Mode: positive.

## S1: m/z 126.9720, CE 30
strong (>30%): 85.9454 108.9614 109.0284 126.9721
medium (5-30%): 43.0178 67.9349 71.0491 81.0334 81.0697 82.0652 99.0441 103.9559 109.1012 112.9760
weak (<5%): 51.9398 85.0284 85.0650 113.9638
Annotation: Likely metal adduct ion. The spectrum may be mixed. RT 3 s.

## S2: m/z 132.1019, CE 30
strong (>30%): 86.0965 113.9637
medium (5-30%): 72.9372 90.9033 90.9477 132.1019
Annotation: Tentatively Leucine, CC(C)CC(N)C(=O)O or a related isomer (C6H13NO2, [M+H]+). The spectrum may be mixed. RT 3 s.

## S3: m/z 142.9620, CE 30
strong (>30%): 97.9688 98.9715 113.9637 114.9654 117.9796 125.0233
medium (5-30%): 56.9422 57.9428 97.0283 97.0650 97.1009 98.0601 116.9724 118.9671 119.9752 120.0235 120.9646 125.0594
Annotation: Losses from the precursor: CO2 to 98.9715. The spectrum may be mixed. RT 5 s.

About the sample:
Sample origin: Lacticaseibacillus casei
Instrument: Thermo Orbitrap Exploris 120
Sample metadata: method: positive ion mode, reversed phase; dose: 1.5 mM; genotype: wild type; time: 2 hours; medium: MRS; material: bacterial cells; treatment: hydrogen peroxide oxidative stress
Title: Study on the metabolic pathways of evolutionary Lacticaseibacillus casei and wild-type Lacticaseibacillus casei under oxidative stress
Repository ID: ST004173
